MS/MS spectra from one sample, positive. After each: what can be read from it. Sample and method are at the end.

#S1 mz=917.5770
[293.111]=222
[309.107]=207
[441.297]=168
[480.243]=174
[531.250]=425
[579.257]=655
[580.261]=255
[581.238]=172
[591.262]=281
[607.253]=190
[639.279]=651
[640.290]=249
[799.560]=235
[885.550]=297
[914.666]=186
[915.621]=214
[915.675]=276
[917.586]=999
Neutral losses: CH4O to 885.550. Retention 10.7 min.

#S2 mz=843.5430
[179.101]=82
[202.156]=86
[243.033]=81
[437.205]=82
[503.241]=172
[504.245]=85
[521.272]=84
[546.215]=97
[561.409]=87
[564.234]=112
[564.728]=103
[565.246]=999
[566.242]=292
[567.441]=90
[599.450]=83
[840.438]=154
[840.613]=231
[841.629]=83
Tentative composition C53H71N4O5+. Retention 10.9 min.
Peak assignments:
179.101: C6H15N2O4+
202.156: C9H20N3O2+
565.246: C33H33N4O5+
Possible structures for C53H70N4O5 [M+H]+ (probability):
38% C=CC1=C(C)c2cc3[nH]c(c4c5[nH]c(cc6nc(cc1n2)C(C)=C6CC)c(C)c5C(=O)OC4=O)C(CCC(=O)OCC=C(C)CCCC(C)CCCC(C)CCCC(C)C)C3C
62% something else

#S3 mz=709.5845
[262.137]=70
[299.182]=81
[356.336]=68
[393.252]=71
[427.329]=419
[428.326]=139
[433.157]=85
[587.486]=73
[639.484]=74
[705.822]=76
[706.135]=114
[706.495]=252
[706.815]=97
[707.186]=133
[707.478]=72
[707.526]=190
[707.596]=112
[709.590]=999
Not annotated. Retention 11.0 min.

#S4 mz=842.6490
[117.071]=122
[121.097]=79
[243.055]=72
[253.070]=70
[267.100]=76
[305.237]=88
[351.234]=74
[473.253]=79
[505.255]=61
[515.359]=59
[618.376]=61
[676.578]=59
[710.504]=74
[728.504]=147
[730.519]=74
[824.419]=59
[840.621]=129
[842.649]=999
Tentatively the lipid HexCer 45:6;O3 (C51H89NO9, [M+H-H2O]+). Retention 11.1 min.
Peak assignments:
253.070: C12H13O6+
267.100: C17H15O3+
351.234: C24H31O2+
473.253: C27H37O7+
515.359: C28H51O8+
676.578: C49H74N+ loss of C2H14O8
728.504: C43H70NO8+ loss of C8H18
730.519: C43H72NO8+ loss of C8H16
842.649: C51H88NO8+ precursor

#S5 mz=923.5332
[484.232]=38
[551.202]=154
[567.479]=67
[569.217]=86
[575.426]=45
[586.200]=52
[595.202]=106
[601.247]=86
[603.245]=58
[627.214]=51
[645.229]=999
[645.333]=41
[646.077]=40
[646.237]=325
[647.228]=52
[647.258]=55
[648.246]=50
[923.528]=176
Tentative composition C55H72N4NaO7+. This ion alone may not settle the call. Retention 11.2 min.
Peak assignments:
586.200: C35H28N3O6+
601.247: C36H33N4O5+
627.214: C36H32N2NaO7+
923.528: C55H72N4NaO7+ precursor

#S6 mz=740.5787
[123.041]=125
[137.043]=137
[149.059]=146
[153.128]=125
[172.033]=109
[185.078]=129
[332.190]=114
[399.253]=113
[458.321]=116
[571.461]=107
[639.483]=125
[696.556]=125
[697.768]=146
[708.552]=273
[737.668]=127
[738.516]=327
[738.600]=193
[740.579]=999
Neutral losses: CH4O to 708.552. Fragments with one fitting formula: 153.128 C10H17O+. Retention 11.2 min.

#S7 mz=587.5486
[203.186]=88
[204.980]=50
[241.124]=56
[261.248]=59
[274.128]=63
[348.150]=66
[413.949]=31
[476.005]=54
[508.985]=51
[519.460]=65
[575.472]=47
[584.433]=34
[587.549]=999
Tentative composition C36H72N2NaO2+. This ion alone may not settle the call. Retention 11.4 min.

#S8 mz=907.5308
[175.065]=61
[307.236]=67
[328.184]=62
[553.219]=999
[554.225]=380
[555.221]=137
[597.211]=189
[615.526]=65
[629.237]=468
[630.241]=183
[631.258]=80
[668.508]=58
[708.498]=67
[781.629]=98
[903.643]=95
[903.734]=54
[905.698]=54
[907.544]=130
Tentative composition C55H72N4NaO6+. This scan alone may not settle the call. Retention 11.4 min.
Peak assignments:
328.184: C13H27N3NaO5+
597.211: C34H30N4NaO5+
631.258: C37H35N4O6+
907.544: C55H72N4NaO6+ precursor
Possible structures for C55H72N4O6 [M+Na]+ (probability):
15% Pheophytin-b, C=Cc1c(C)c2cc3nc(c4c5[nH]c(cc6nc(cc1[nH]2)C(C=O)=C6CC)c(C)c5C(=O)C4C(=O)OC)C(CCC(=O)OCC=C(C)CCCC(C)CCCC(C)CCCC(C)C)C3C
3% C=CC1=C(C)C2=NC1=CC1=NC(=CC3=NC4=C(C5=NC(=C2)C(C)C5CC(O)C(=O)OCC=C(C)CCCC(C)CCCC(C)CCCC(C)C)C(C(=O)OC)C(=O)C4=C3C)C(CC)=C1C
82% something else

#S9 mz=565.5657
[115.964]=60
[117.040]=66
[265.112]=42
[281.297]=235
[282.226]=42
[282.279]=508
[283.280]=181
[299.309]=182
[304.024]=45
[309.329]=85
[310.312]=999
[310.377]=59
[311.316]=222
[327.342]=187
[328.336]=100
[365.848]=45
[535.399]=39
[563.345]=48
Likely N-[2-(hexadecanoylamino)ethyl]octadecanamide, CCCCCCCCCCCCCCCCCC(=O)NCCNC(=O)CCCCCCCCCCCCCCC or a close isomer (C36H72N2O2, [M+H]+). Likely class: Fatty Acyls. This scan alone may not settle the call. Retention 11.5 min.
Peak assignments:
281.297: C18H37N2+
282.279: C18H36NO+
309.329: C20H41N2+
310.312: C20H40NO+
Possible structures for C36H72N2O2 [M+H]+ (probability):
74% N-[2-(hexadecanoylamino)ethyl]octadecanamide, CCCCCCCCCCCCCCCCCC(=O)NCCNC(=O)CCCCCCCCCCCCCCC
26% something else

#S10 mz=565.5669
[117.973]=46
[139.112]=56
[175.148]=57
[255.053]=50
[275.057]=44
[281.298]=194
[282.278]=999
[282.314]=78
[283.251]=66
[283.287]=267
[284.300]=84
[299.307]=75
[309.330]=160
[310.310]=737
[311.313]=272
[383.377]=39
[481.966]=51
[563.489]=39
[M+H]+ of C36H72N2O2; a weak lead is N-[2-(hexadecanoylamino)ethyl]octadecanamide, CCCCCCCCCCCCCCCCCC(=O)NCCNC(=O)CCCCCCCCCCCCCCC or something close to it. Retention 11.5 min.
Peak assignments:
139.112: C9H15O+
175.148: C13H19+
282.278: C18H36NO+
282.314: C19H40N+
299.307: C18H39N2O+
310.310: C20H40NO+
Possible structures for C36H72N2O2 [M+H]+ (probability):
62% N-[2-(hexadecanoylamino)ethyl]octadecanamide, CCCCCCCCCCCCCCCCCC(=O)NCCNC(=O)CCCCCCCCCCCCCCC
38% something else

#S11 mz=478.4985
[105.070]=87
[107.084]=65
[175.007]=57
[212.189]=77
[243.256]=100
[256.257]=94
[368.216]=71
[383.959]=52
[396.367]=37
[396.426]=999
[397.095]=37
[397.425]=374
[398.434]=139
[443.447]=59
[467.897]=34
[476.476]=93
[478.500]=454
Tentative composition C32H64NO+. Retention 11.5 min.

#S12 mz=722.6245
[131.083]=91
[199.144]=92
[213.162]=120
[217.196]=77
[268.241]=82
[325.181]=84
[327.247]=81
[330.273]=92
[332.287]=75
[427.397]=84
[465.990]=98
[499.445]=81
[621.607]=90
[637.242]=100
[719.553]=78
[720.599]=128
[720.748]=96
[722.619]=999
Composition C42H85NNaO6+; not identified further. This ion alone may not settle the call. Retention 11.6 min.

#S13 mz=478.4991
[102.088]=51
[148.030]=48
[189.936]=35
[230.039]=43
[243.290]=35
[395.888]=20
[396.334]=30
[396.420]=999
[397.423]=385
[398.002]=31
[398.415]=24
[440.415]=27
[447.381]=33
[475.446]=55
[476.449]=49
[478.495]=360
Tentative composition C32H64NO+. This scan alone may not settle the call. Retention 11.6 min.
Peak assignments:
396.420: C26H54NO+ loss of C6H10
478.495: C32H64NO+ precursor

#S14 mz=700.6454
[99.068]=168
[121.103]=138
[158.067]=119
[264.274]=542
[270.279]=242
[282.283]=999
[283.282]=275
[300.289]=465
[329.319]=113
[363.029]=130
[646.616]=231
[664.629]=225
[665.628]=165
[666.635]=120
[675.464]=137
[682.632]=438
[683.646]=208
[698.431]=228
Composition C42H86NO6+; not identified further. Retention 11.6 min.

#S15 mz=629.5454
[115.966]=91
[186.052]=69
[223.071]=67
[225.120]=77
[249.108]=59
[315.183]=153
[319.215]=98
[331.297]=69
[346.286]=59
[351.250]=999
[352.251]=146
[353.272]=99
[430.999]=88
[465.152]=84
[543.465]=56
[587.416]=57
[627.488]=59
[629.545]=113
Ranked ion formulas (unconfirmed): C36H73N2O6+ (55% of fragment height). Retention 11.7 min.

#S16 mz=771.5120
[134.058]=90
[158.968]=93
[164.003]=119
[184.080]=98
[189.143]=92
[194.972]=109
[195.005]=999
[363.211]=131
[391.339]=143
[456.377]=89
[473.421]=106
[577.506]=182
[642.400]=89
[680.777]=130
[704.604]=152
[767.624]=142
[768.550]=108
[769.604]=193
Tentative composition C40H77NaO10P+. Retention 11.8 min.
Peak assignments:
391.339: C22H47O5+

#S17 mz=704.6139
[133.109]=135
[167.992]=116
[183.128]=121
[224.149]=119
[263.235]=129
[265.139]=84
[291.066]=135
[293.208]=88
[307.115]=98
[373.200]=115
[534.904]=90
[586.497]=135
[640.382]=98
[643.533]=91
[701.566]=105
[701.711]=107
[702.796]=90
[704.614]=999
Composition C42H83NNaO5+; not identified further. This ion alone may not settle the call. Retention 11.8 min.

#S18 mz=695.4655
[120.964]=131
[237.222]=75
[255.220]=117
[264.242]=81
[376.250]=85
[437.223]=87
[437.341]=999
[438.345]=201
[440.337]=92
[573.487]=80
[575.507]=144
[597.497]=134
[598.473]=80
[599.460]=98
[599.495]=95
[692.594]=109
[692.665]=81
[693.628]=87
Tentatively the lipid PA 34:2 (C37H69O8P, [M+Na]+). This scan alone may not settle the call. Retention 12.1 min.
Peak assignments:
237.222: C16H29O+
573.487: C35H66NaO4+ loss of C2H3O4P

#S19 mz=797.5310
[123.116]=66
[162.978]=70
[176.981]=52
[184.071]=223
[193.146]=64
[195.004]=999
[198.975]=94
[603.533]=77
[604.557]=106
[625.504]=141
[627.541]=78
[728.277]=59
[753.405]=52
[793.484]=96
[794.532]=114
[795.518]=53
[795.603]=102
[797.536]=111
Ion C42H79NaO10P+, likely [M+Na]+ of C42H79O10P; structure open. Likely class: Glycerophospholipids. Retention 12.2 min.
Peak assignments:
123.116: C9H15+
162.978: C4H4O5P+
797.536: C42H79NaO10P+ precursor

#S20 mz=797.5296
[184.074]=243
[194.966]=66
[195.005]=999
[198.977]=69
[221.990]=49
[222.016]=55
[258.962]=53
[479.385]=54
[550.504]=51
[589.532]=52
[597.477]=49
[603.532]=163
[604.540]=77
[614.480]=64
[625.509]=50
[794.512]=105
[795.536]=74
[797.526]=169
Ion C42H79NaO10P+, likely [M+Na]+ of C42H79O10P; structure open. Likely class: Glycerophospholipids. Retention 12.2 min.
Peak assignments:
194.966: C2H5NaO7P+
797.526: C42H79NaO10P+ precursor

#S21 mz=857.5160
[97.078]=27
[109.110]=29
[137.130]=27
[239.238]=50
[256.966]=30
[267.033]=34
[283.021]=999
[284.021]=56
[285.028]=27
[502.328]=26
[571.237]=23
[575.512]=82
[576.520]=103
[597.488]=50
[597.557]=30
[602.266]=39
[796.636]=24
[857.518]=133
Likely the lipid PI 34:2 (C43H79O13P, [M+Na]+). Retention 12.2 min.
Peak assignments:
239.238: C16H31O+
857.518: C43H79NaO13P+ precursor

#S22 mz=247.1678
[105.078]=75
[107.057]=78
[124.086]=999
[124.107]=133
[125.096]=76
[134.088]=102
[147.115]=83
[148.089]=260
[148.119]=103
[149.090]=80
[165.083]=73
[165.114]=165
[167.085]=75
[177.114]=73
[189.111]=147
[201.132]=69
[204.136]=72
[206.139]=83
Composition C12H19N6+; not identified further. This scan alone may not settle the call. Retention 12.3 min.
Peak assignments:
124.086: C6H10N3+ loss of C6H9N3
165.114: C8H13N4+ loss of C4H6N2
206.139: C10H16N5+ loss of C2H3N

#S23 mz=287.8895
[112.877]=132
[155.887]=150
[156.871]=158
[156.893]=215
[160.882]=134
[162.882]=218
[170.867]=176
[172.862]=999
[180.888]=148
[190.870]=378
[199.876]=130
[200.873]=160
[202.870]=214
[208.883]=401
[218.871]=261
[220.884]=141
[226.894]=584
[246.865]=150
Tentative composition C4H5Cl2KNO5S+. This scan alone may not settle the call. Much of the strong signal is not assigned to this ion. Retention 12.5 min.

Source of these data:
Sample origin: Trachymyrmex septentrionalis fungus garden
Mass spectrometer: maXis
Study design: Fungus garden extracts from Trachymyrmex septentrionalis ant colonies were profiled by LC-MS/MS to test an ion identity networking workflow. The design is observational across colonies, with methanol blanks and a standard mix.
Preparation in this study: Fungus gardens extracted with dichloromethane:methanol 2:1; UltiMate 3000 UPLC, Kinetex C18 1.7 um 50x2.1 mm column, maXis Q-TOF, ESI positive.
This injection: method: reverse phase C18, ESI positive, maXis Q-TOF; extract: dichloromethane-methanol 2:1; material: fungus garden; latitude and longitude as deposited: 34.92 N, 79.35 W
Title: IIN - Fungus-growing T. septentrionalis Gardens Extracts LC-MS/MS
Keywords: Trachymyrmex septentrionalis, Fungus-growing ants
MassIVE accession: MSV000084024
